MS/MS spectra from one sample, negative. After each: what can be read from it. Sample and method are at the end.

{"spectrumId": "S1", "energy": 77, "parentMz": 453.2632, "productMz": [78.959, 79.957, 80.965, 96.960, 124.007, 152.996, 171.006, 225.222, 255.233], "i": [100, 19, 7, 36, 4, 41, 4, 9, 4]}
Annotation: Likely formula C21H43O8P ([M-H]-, ion C21H42O8P-). Class: Glycerophospholipids. RT = 3.6 min.
Peaks:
- 78.959 O3P-
- 152.996 C3H6O5P-
- 171.006 C3H8O6P-
- 225.222 C15H29O-

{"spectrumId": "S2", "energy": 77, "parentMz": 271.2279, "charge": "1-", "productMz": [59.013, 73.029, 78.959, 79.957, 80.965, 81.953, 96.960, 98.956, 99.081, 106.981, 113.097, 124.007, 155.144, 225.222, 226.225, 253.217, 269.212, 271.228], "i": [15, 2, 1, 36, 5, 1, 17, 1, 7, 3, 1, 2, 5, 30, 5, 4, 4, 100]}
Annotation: The ion is C16H31O3-. RT = 3.7 min

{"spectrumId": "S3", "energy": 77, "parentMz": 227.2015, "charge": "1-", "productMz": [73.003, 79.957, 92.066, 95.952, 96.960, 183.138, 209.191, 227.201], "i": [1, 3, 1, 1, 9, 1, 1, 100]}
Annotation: The ion is C14H27O2-. May be an in-source fragment. RT = 3.6 min

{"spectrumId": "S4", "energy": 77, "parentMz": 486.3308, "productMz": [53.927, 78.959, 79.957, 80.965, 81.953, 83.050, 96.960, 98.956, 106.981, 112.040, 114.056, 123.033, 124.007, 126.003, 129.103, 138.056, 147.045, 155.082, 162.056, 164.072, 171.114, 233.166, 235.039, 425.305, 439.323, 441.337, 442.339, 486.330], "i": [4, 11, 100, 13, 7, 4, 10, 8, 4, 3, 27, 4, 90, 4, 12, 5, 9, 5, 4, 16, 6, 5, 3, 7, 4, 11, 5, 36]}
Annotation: The ion is C30H45O5-. What was isolated is the M+1 isotope of that ion. The spectrum may be mixed. RT = 3.7 min

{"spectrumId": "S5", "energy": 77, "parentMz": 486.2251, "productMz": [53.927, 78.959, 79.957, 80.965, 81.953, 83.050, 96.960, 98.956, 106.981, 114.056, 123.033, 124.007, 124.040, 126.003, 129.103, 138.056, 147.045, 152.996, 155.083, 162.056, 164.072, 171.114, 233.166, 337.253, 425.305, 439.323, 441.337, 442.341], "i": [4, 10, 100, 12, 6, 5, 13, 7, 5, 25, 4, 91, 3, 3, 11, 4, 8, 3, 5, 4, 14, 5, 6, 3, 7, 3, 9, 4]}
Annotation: Low-mass fragments fit 171.114 C8H15N2O2-, 129.103 C6H13N2O-, 114.056 C5H8NO2-. No confident formula. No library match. The spectrum may be mixed. RT = 3.7 min

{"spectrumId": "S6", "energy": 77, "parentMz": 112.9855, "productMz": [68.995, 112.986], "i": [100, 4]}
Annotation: [M-H]- of C2HF3O2; best candidate, uncertain: Trifluoroacetic acid, O=C(O)C(F)(F)F. Class: Carboxylic acids and derivatives. RT = 3.6 min.
Peaks:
- 68.995 CF3- (loss of CO2)
- 112.986 C2F3O2- precursor
Structure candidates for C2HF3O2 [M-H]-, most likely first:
- 0.51 Trifluoroacetic acid, O=C(O)C(F)(F)F
- 0.10 2,2-difluoro-2-hydroxyacetyl fluoride, O=C(F)C(O)(F)F
- 0.04 3,3,4-trifluorodioxetane, FC1OOC1(F)F
- 0.35 something else

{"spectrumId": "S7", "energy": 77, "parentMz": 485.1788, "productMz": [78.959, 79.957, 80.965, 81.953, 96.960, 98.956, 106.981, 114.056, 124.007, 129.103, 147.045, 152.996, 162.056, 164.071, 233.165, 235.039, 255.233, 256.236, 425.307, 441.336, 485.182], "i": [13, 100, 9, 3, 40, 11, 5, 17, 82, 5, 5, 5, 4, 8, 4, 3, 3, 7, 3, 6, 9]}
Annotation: Low-mass fragments fit 129.103 C6H13N2O-, 114.056 C5H8NO2-. No confident formula. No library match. The spectrum may be mixed. RT = 3.6 min

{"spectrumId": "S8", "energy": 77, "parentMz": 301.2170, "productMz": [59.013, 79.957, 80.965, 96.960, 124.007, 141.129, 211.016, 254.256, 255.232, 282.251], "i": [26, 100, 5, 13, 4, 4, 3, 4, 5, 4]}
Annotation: Tentative composition C20H29O2-. RT = 3.6 min

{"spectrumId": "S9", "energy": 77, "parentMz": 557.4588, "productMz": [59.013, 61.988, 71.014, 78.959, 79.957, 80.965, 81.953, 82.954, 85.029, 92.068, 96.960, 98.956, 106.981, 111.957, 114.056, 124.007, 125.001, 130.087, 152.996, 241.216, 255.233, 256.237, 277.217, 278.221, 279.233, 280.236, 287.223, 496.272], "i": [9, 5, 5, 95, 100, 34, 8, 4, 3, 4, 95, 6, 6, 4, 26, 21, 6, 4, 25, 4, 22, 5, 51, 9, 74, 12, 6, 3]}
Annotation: Low-mass fragments fit 114.056 C5H8NO2-, 59.013 C2H3O2-. No confident formula. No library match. RT = 3.7 min

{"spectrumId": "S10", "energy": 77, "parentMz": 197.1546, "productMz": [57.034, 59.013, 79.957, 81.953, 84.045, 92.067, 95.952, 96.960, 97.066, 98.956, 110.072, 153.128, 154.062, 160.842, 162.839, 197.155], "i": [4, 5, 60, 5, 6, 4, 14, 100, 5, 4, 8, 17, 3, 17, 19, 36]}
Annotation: The ion is C12H21O2-. Some main peaks are unassigned, so the spectrum may be mixed. The spectrum may be mixed. RT = 3.7 min

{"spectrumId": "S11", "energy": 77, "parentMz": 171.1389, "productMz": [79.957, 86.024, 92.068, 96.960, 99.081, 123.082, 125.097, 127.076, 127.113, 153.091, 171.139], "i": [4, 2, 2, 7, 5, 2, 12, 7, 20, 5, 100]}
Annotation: Tentative composition C10H19O2-. The call may need more than this one scan. The spectrum may be mixed. RT = 3.6 min.
Peaks:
- 99.081 C6H11O- (loss of C4H8O)
- 123.082 C8H11O- (loss of C2H8O)
- 125.097 C8H13O- (loss of C2H6O)
- 127.076 C7H11O2- (loss of C3H8)
- 127.113 C8H15O- (loss of C2H4O)
- 171.139 C10H19O2- precursor
Structure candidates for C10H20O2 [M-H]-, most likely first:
- 0.09 Capric acid, CCCCCCCCCC(=O)O
- 0.91 something else

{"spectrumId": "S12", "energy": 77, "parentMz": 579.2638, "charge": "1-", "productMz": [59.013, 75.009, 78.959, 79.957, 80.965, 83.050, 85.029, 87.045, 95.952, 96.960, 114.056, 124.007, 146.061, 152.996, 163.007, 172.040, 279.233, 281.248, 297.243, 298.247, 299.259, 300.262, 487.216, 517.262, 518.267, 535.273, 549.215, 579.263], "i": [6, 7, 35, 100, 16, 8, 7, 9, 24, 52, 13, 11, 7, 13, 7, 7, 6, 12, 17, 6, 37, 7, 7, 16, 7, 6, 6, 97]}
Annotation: Low-mass fragments fit 114.056 C5H8NO2-, 87.045 C4H7O2-, 85.029 C4H5O2-, 83.050 C5H7O-, 75.009 C2H3O3-, 59.013 C2H3O2-. No confident formula. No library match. RT = 3.6 min

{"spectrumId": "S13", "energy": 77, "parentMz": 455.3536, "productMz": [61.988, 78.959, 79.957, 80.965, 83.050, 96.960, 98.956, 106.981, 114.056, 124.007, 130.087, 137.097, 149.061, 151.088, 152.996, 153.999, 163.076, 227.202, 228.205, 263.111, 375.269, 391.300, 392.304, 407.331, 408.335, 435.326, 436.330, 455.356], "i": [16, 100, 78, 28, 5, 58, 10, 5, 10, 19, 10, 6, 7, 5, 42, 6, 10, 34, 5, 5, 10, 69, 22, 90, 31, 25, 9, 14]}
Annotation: The ion is C30H47O3-. Some main peaks are unassigned, so the spectrum may be mixed. RT = 3.7 min

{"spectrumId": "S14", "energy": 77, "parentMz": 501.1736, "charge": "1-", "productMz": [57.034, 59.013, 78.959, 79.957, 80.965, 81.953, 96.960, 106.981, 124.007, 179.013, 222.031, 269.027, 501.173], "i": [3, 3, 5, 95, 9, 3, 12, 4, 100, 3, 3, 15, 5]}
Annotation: Tentative formulas, best first: C22H33N2O7S2- (87% of fragment height). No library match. RT = 3.5 min

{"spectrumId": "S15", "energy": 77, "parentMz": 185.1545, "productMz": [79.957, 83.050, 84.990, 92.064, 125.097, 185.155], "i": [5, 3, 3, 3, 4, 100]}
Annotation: Likely formula C11H22O2 ([M-H]-, ion C11H21O2-). RT = 3.6 min.
Peaks:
- 83.050 C5H7O- (loss of C6H14O)
- 92.064 C7H8-•
- 125.097 C8H13O- (loss of C3H8O)
- 185.155 C11H21O2- precursor
Structure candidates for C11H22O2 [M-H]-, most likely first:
- 0.15 4,8-dimethylnonanoate, CC(C)CCCC(C)CCC(=O)O
- 0.85 something else

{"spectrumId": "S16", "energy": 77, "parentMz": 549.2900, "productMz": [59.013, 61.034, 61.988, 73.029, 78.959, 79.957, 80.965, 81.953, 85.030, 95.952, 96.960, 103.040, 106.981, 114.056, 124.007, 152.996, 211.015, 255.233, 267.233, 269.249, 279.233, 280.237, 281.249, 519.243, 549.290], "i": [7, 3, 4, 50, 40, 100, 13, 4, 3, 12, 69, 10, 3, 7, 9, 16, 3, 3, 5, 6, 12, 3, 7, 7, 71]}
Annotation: Low-mass fragments fit 114.056 C5H8NO2-, 103.040 C4H7O3-, 73.029 C3H5O2-, 59.013 C2H3O2-. No confident formula. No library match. The spectrum may be mixed. RT = 3.6 min

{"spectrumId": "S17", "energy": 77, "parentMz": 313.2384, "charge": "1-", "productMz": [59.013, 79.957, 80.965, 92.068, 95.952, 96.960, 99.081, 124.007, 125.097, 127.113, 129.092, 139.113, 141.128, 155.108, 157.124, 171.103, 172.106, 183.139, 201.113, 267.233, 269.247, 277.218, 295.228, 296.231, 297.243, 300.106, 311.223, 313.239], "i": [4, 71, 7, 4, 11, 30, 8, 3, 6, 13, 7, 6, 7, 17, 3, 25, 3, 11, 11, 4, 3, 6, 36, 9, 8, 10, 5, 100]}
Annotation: The ion is C18H33O4-. RT = 3.7 min

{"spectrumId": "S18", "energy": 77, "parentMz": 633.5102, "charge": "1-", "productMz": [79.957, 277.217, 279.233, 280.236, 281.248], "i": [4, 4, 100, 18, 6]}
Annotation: Tentative composition C39H69O6-. RT = 3.6 min.
Peaks:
- 277.217 C18H29O2-
- 279.233 C18H31O2-
- 281.248 C18H33O2-

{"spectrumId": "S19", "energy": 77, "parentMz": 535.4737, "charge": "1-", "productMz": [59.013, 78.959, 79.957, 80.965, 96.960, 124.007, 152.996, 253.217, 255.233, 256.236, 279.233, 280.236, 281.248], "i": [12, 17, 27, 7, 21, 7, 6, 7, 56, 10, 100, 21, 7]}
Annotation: Tentative composition C34H63O4-. RT = 3.6 min.
Peaks:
- 59.013 C2H3O2-
- 253.217 C16H29O2-
- 255.233 C16H31O2-
- 279.233 C18H31O2-
- 281.248 C18H33O2-

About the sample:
Study organism: Mus musculus
Mass spectrometer: Thermo Q Exactive Orbitrap
This injection: chromatography: HILIC; Merck SeQuant ZIC-pHILIC (150 x 2.1mm,5um); material: Feces
Dataset: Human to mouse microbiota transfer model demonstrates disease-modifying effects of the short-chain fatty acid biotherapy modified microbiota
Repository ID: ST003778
